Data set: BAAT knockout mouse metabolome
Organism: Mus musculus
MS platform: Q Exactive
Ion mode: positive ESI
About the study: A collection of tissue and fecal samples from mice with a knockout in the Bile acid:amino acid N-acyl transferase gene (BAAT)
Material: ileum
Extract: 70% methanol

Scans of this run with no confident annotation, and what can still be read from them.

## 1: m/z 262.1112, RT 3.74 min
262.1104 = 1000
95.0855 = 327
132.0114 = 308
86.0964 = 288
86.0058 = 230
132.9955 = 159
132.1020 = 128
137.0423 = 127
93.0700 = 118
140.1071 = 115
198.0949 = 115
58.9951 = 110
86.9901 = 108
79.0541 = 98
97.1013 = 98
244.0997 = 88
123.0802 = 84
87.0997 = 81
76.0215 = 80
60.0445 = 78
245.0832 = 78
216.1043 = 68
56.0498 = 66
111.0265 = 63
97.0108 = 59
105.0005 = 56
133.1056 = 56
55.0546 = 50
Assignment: Likely formula C11H19NO4S ([M+H]+, ion C11H20NO4S+). Class: Carboxylic acids and derivatives.
Fragment ions: m/z 55.0546 C4H7+; m/z 56.0498 C3H6N+; m/z 58.9951 C2H3S+; m/z 60.0445 C2H6NO+; m/z 76.0215 C2H6NS+ (C9H14O4 lost); m/z 79.0541 C6H7+ (C5H13NO4S lost); m/z 86.0058 C3H4NS+ (C8H16O4 lost); m/z 86.0964 C5H12N+ (C6H8O4S lost); m/z 86.9901 C3H3OS+ (C8H17NO3 lost); m/z 93.0700 C7H9+ (C4H11NO4S lost); m/z 95.0855 C7H11+ (C4H9NO4S lost); m/z 97.0108 C5H5S+ (C6H15NO4 lost); m/z 97.1013 C7H13+ (C4H7NO4S lost); m/z 105.0005 C3H5O2S+ (C8H15NO2 lost); m/z 111.0265 C6H7S+ (C5H13NO4 lost); m/z 123.0802 C8H11O+ (C3H9NO3S lost); m/z 132.0114 C4H6NO2S+ (C7H14O2 lost); m/z 132.1020 C6H14NO2+ (C5H6O2S lost); m/z 132.9955 C4H5O3S+ (C7H15NO lost); m/z 137.0423 C8H9S+ (C3H11NO4 lost); m/z 140.1071 C8H14NO+ (C3H6O3S lost); m/z 198.0949 C10H16NOS+ (CH2O2 + H2O lost); m/z 216.1043 C10H18NO2S+ (CH2O2 lost); m/z 244.0997 C11H18NO3S+ (H2O lost); m/z 262.1104 C11H20NO4S+ (precursor)
Chance of each structure for C11H19NO4S [M+H]+: O=C(O)CCCCCCC1NC(C(=O)O)CS1 (in silico): 0.18; not listed: 0.82

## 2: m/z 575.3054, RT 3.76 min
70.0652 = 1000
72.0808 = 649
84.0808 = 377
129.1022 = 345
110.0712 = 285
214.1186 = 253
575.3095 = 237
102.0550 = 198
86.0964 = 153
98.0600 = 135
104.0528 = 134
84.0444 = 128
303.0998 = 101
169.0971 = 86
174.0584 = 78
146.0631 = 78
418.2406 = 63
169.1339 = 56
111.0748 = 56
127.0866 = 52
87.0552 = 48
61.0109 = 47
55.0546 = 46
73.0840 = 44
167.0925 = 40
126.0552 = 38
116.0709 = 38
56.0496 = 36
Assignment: Small ions: 169.1339 C9H17N2O+, 169.0971 C8H13N2O2+, 129.1022 C6H13N2O+, 127.0866 C6H11N2O+, 110.0712 C5H8N3+, 102.0550 C4H8NO2+, 98.0600 C5H8NO+, 86.0964 C5H12N+, 84.0808 C5H10N+, 84.0444 C4H6NO+, 72.0808 C4H10N+, 70.0652 C4H8N+. Possible markers: 110.0712 (histidine immonium), 86.0964 (leucine or isoleucine immonium), 84.0808 (lysine or pipecolate immonium).

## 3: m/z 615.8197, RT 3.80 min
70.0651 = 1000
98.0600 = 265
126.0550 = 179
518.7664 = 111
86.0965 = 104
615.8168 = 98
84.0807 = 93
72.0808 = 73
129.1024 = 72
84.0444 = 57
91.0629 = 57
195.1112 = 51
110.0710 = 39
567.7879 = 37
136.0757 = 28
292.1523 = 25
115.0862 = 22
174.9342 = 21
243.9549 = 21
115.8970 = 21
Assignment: Small ions: 129.1024 C6H13N2O+, 126.0550 C6H8NO2+, 98.0600 C5H8NO+, 86.0965 C5H12N+, 84.0807 C5H10N+, 84.0444 C4H6NO+, 72.0808 C4H10N+, 70.0651 C4H8N+. Possible markers: 70.0651 (proline immonium).

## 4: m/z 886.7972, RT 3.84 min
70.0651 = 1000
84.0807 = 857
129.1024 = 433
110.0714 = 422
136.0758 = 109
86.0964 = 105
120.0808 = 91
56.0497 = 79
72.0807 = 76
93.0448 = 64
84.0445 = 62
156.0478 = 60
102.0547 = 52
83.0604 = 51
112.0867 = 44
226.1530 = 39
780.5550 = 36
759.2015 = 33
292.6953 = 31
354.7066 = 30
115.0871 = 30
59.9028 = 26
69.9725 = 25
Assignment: Small ions: 136.0758 C8H10NO+, 129.1024 C6H13N2O+, 120.0808 C8H10N+, 110.0714 C5H8N3+, 102.0547 C4H8NO2+, 93.0448 C5H5N2+, 86.0964 C5H12N+, 84.0807 C5H10N+, 84.0445 C4H6NO+, 83.0604 C4H7N2+, 72.0807 C4H10N+, 70.0651 C4H8N+, 56.0497 C3H6N+. Possible markers: 110.0714 (histidine immonium), 84.0807 (lysine or pipecolate immonium), 70.0651 (proline immonium).

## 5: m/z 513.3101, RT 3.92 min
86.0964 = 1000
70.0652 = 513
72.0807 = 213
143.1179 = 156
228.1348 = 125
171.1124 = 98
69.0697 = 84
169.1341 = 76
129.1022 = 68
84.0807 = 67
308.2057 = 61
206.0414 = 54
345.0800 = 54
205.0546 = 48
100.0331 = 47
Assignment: Ranked ion formulas (unconfirmed): C25H45N4O5S+, score 0.08. Small ions: 171.1124 C8H15N2O2+, 169.1341 C9H17N2O+, 143.1179 C7H15N2O+, 129.1022 C6H13N2O+, 86.0964 C5H12N+, 84.0807 C5H10N+, 72.0807 C4H10N+, 70.0652 C4H8N+, 69.0697 C5H9+. Possible markers: 86.0964 (leucine or isoleucine immonium), 70.0652 (proline immonium).

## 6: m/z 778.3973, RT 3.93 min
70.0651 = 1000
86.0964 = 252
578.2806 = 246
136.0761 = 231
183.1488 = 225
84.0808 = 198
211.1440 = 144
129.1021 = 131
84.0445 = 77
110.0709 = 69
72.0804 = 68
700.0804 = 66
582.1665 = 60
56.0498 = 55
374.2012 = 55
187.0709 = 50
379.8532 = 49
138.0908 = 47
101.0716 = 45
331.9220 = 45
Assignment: Ion formula probably C36H56N7O12+.
Fragment ions: m/z 56.0498 C3H6N+; m/z 70.0651 C4H8N+; m/z 72.0804 C4H10N+; m/z 84.0445 C4H6NO+; m/z 84.0808 C5H10N+; m/z 86.0964 C5H12N+; m/z 101.0716 C4H9N2O+; m/z 110.0709 C5H8N3+; m/z 129.1021 C6H13N2O+; m/z 136.0761 C8H10NO+; m/z 138.0908 C8H12NO+; m/z 183.1488 C10H19N2O+; m/z 187.0709 C7H11N2O4+; m/z 211.1440 C11H19N2O2+; m/z 374.2012 C14H32NO10+; m/z 578.2806 C27H40N5O9+

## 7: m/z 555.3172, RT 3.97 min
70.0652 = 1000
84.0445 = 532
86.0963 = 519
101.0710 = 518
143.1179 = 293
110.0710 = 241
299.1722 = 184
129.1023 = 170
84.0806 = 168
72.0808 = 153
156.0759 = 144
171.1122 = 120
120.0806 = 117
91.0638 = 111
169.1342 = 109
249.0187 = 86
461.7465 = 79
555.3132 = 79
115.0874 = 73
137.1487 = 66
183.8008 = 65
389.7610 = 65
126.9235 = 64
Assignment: Ranked ion formulas (unconfirmed): C30H43N4O6+, score 0.13. Small ions: 143.1179 C7H15N2O+, 129.1023 C6H13N2O+, 120.0806 C8H10N+, 110.0710 C5H8N3+, 101.0710 C4H9N2O+, 86.0963 C5H12N+, 84.0806 C5H10N+, 84.0445 C4H6NO+, 72.0808 C4H10N+, 70.0652 C4H8N+. Possible markers: 110.0710 (histidine immonium), 86.0963 (leucine or isoleucine immonium), 84.0806 (lysine or pipecolate immonium).

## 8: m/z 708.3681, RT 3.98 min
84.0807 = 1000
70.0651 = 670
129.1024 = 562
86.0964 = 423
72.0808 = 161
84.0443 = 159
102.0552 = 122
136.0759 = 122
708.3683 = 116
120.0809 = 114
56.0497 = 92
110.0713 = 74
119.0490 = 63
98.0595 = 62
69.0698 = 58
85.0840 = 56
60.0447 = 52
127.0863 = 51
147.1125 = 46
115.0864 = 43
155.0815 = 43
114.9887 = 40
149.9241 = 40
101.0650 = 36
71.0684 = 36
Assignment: Small ions: 136.0759 C8H10NO+, 129.1024 C6H13N2O+, 127.0863 C6H11N2O+, 120.0809 C8H10N+, 110.0713 C5H8N3+, 102.0552 C4H8NO2+, 86.0964 C5H12N+, 84.0807 C5H10N+, 84.0443 C4H6NO+, 72.0808 C4H10N+, 70.0651 C4H8N+, 69.0698 C5H9+, 60.0447 C2H6NO+, 56.0497 C3H6N+. Possible markers: 86.0964 (leucine or isoleucine immonium), 84.0807 (lysine or pipecolate immonium), 84.0443 (glutamate or glutamine fragment).

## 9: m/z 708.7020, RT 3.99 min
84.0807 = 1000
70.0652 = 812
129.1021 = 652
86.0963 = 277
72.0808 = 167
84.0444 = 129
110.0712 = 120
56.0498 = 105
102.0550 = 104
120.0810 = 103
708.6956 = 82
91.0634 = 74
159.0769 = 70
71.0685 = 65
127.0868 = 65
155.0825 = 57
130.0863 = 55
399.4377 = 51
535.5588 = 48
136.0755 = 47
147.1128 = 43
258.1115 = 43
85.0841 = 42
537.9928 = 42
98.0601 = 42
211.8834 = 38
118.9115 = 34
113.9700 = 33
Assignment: Small ions: 159.0769 C6H11N2O3+, 130.0863 C6H12NO2+, 129.1021 C6H13N2O+, 127.0868 C6H11N2O+, 120.0810 C8H10N+, 110.0712 C5H8N3+, 102.0550 C4H8NO2+, 86.0963 C5H12N+, 84.0807 C5H10N+, 84.0444 C4H6NO+, 72.0808 C4H10N+, 70.0652 C4H8N+, 56.0498 C3H6N+. Possible markers: 86.0963 (leucine or isoleucine immonium), 84.0807 (lysine or pipecolate immonium), 70.0652 (proline immonium).

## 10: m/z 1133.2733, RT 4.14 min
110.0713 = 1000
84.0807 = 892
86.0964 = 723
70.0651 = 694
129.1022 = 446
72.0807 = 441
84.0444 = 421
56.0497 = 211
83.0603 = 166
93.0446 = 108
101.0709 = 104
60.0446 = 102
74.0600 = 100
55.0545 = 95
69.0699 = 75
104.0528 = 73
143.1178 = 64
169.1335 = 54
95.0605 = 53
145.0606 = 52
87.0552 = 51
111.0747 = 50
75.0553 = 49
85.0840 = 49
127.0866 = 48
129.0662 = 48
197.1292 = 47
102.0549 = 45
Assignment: Small ions: 169.1335 C9H17N2O+, 145.0606 C5H9N2O3+, 143.1178 C7H15N2O+, 129.1022 C6H13N2O+, 110.0713 C5H8N3+, 101.0709 C4H9N2O+, 95.0605 C5H7N2+, 93.0446 C5H5N2+, 87.0552 C3H7N2O+, 86.0964 C5H12N+, 84.0807 C5H10N+, 84.0444 C4H6NO+, 83.0603 C4H7N2+, 74.0600 C3H8NO+, 72.0807 C4H10N+, 70.0651 C4H8N+, 69.0699 C5H9+, 60.0446 C2H6NO+, 56.0497 C3H6N+, 55.0545 C4H7+. Possible markers: 110.0713 (histidine immonium), 86.0964 (leucine or isoleucine immonium), 84.0807 (lysine or pipecolate immonium).

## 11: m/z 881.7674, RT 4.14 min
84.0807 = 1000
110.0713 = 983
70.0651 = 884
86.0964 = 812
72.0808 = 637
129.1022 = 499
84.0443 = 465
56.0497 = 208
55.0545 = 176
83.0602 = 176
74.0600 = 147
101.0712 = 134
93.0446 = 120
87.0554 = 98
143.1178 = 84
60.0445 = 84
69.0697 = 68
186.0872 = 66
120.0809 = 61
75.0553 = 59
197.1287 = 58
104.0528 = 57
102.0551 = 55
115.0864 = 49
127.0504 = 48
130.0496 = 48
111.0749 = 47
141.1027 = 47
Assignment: Small ions: 143.1178 C7H15N2O+, 129.1022 C6H13N2O+, 120.0809 C8H10N+, 110.0713 C5H8N3+, 102.0551 C4H8NO2+, 101.0712 C4H9N2O+, 93.0446 C5H5N2+, 87.0554 C3H7N2O+, 86.0964 C5H12N+, 84.0807 C5H10N+, 84.0443 C4H6NO+, 83.0602 C4H7N2+, 75.0553 C2H7N2O+, 74.0600 C3H8NO+, 72.0808 C4H10N+, 70.0651 C4H8N+, 69.0697 C5H9+, 60.0445 C2H6NO+, 56.0497 C3H6N+, 55.0545 C4H7+. Possible markers: 110.0713 (histidine immonium), 86.0964 (leucine or isoleucine immonium), 84.0807 (lysine or pipecolate immonium).

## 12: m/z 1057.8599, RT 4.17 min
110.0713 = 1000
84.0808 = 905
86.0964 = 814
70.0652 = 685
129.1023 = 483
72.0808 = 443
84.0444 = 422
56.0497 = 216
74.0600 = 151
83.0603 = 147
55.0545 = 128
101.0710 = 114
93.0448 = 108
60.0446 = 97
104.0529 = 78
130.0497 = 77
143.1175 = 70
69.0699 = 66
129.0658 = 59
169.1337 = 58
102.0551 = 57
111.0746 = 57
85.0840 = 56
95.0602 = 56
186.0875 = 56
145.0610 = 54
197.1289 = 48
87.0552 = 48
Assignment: Small ions: 169.1337 C9H17N2O+, 145.0610 C5H9N2O3+, 143.1175 C7H15N2O+, 130.0497 C5H8NO3+, 129.1023 C6H13N2O+, 129.0658 C5H9N2O2+, 110.0713 C5H8N3+, 102.0551 C4H8NO2+, 101.0710 C4H9N2O+, 95.0602 C5H7N2+, 93.0448 C5H5N2+, 86.0964 C5H12N+, 84.0808 C5H10N+, 84.0444 C4H6NO+, 83.0603 C4H7N2+, 74.0600 C3H8NO+, 72.0808 C4H10N+, 70.0652 C4H8N+, 69.0699 C5H9+, 60.0446 C2H6NO+, 56.0497 C3H6N+, 55.0545 C4H7+. Possible markers: 110.0713 (histidine immonium), 86.0964 (leucine or isoleucine immonium), 84.0808 (lysine or pipecolate immonium).

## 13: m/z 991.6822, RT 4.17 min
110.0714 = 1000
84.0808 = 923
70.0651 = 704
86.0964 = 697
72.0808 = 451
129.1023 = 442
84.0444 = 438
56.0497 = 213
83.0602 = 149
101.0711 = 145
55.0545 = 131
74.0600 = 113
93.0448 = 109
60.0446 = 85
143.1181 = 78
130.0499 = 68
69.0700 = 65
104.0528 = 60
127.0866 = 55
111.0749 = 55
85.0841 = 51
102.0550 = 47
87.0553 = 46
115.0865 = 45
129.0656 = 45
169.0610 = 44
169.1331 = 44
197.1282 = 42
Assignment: Small ions: 143.1181 C7H15N2O+, 130.0499 C5H8NO3+, 129.1023 C6H13N2O+, 127.0866 C6H11N2O+, 110.0714 C5H8N3+, 101.0711 C4H9N2O+, 93.0448 C5H5N2+, 86.0964 C5H12N+, 84.0808 C5H10N+, 84.0444 C4H6NO+, 83.0602 C4H7N2+, 74.0600 C3H8NO+, 72.0808 C4H10N+, 70.0651 C4H8N+, 69.0700 C5H9+, 60.0446 C2H6NO+, 56.0497 C3H6N+, 55.0545 C4H7+. Possible markers: 110.0714 (histidine immonium), 86.0964 (leucine or isoleucine immonium), 84.0808 (lysine or pipecolate immonium).

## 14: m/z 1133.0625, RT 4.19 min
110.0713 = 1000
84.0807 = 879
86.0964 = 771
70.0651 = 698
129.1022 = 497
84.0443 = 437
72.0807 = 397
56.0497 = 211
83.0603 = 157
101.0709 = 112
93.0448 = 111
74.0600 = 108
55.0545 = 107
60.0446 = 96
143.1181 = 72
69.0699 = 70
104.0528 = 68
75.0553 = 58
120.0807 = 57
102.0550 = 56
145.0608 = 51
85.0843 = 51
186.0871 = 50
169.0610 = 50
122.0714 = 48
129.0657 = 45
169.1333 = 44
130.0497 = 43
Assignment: Small ions: 145.0608 C5H9N2O3+, 143.1181 C7H15N2O+, 129.1022 C6H13N2O+, 120.0807 C8H10N+, 110.0713 C5H8N3+, 102.0550 C4H8NO2+, 101.0709 C4H9N2O+, 93.0448 C5H5N2+, 86.0964 C5H12N+, 84.0807 C5H10N+, 84.0443 C4H6NO+, 83.0603 C4H7N2+, 75.0553 C2H7N2O+, 74.0600 C3H8NO+, 72.0807 C4H10N+, 70.0651 C4H8N+, 69.0699 C5H9+, 60.0446 C2H6NO+, 56.0497 C3H6N+, 55.0545 C4H7+. Possible markers: 110.0713 (histidine immonium), 86.0964 (leucine or isoleucine immonium), 84.0807 (lysine or pipecolate immonium).

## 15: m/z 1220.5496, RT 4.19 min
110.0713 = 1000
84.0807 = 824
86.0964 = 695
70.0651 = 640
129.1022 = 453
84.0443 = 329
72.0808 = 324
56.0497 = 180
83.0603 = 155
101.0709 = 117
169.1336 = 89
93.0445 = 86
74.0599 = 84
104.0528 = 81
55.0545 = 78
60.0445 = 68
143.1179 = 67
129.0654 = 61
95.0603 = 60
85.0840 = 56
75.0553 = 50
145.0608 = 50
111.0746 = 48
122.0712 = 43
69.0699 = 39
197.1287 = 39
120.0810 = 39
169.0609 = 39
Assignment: Small ions: 169.1336 C9H17N2O+, 143.1179 C7H15N2O+, 129.1022 C6H13N2O+, 129.0654 C5H9N2O2+, 110.0713 C5H8N3+, 101.0709 C4H9N2O+, 95.0603 C5H7N2+, 93.0445 C5H5N2+, 86.0964 C5H12N+, 84.0807 C5H10N+, 84.0443 C4H6NO+, 83.0603 C4H7N2+, 74.0599 C3H8NO+, 72.0808 C4H10N+, 70.0651 C4H8N+, 60.0445 C2H6NO+, 56.0497 C3H6N+, 55.0545 C4H7+. Possible markers: 110.0713 (histidine immonium), 86.0964 (leucine or isoleucine immonium), 84.0807 (lysine or pipecolate immonium).

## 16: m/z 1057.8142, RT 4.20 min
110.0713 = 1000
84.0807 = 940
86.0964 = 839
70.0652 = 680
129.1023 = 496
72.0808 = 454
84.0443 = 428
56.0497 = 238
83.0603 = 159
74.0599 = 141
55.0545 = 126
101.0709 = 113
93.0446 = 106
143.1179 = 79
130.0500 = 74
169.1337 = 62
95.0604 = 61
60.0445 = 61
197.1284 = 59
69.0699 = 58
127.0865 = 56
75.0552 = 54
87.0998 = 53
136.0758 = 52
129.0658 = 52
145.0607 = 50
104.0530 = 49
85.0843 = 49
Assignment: Small ions: 169.1337 C9H17N2O+, 145.0607 C5H9N2O3+, 143.1179 C7H15N2O+, 136.0758 C8H10NO+, 130.0500 C5H8NO3+, 129.1023 C6H13N2O+, 129.0658 C5H9N2O2+, 127.0865 C6H11N2O+, 110.0713 C5H8N3+, 101.0709 C4H9N2O+, 95.0604 C5H7N2+, 93.0446 C5H5N2+, 86.0964 C5H12N+, 84.0807 C5H10N+, 84.0443 C4H6NO+, 83.0603 C4H7N2+, 75.0552 C2H7N2O+, 74.0599 C3H8NO+, 72.0808 C4H10N+, 70.0652 C4H8N+, 69.0699 C5H9+, 60.0445 C2H6NO+, 56.0497 C3H6N+, 55.0545 C4H7+. Possible markers: 110.0713 (histidine immonium), 86.0964 (leucine or isoleucine immonium), 84.0807 (lysine or pipecolate immonium).

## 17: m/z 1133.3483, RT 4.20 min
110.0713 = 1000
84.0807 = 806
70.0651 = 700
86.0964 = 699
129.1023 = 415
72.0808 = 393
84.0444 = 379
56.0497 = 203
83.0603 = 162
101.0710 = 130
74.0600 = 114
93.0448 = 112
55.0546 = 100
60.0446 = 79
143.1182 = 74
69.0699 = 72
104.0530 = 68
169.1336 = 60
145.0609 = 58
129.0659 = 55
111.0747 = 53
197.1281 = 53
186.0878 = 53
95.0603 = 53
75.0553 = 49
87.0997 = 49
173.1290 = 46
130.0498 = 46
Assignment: Small ions: 169.1336 C9H17N2O+, 145.0609 C5H9N2O3+, 143.1182 C7H15N2O+, 129.1023 C6H13N2O+, 129.0659 C5H9N2O2+, 110.0713 C5H8N3+, 101.0710 C4H9N2O+, 95.0603 C5H7N2+, 93.0448 C5H5N2+, 86.0964 C5H12N+, 84.0807 C5H10N+, 84.0444 C4H6NO+, 83.0603 C4H7N2+, 74.0600 C3H8NO+, 72.0808 C4H10N+, 70.0651 C4H8N+, 69.0699 C5H9+, 60.0446 C2H6NO+, 56.0497 C3H6N+, 55.0546 C4H7+. Possible markers: 110.0713 (histidine immonium), 86.0964 (leucine or isoleucine immonium), 84.0807 (lysine or pipecolate immonium).

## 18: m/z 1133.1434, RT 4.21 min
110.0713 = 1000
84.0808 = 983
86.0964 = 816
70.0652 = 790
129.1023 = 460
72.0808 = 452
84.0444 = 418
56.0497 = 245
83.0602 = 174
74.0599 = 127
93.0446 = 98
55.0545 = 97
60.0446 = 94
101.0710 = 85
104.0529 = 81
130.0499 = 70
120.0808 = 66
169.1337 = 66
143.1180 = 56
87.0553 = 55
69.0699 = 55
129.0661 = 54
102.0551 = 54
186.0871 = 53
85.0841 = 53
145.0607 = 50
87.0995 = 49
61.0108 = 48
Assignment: Small ions: 169.1337 C9H17N2O+, 145.0607 C5H9N2O3+, 143.1180 C7H15N2O+, 130.0499 C5H8NO3+, 129.1023 C6H13N2O+, 129.0661 C5H9N2O2+, 120.0808 C8H10N+, 110.0713 C5H8N3+, 102.0551 C4H8NO2+, 101.0710 C4H9N2O+, 93.0446 C5H5N2+, 87.0553 C3H7N2O+, 86.0964 C5H12N+, 84.0808 C5H10N+, 84.0444 C4H6NO+, 83.0602 C4H7N2+, 74.0599 C3H8NO+, 72.0808 C4H10N+, 70.0652 C4H8N+, 69.0699 C5H9+, 60.0446 C2H6NO+, 56.0497 C3H6N+, 55.0545 C4H7+. Possible markers: 110.0713 (histidine immonium), 86.0964 (leucine or isoleucine immonium), 84.0808 (lysine or pipecolate immonium).

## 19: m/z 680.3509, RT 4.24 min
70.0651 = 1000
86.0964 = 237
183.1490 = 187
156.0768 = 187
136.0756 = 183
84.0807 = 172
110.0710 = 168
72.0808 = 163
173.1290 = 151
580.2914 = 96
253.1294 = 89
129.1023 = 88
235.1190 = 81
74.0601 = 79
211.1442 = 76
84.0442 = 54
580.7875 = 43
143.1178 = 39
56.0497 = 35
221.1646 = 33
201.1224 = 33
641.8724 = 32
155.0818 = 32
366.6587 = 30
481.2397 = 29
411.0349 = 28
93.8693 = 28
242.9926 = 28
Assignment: Small ions: 173.1290 C8H17N2O2+, 156.0768 C6H10N3O2+, 136.0756 C8H10NO+, 129.1023 C6H13N2O+, 110.0710 C5H8N3+, 86.0964 C5H12N+, 84.0807 C5H10N+, 84.0442 C4H6NO+, 74.0601 C3H8NO+, 72.0808 C4H10N+, 70.0651 C4H8N+. Possible markers: 136.0756 (tyrosine immonium), 110.0710 (histidine immonium), 86.0964 (leucine or isoleucine immonium).
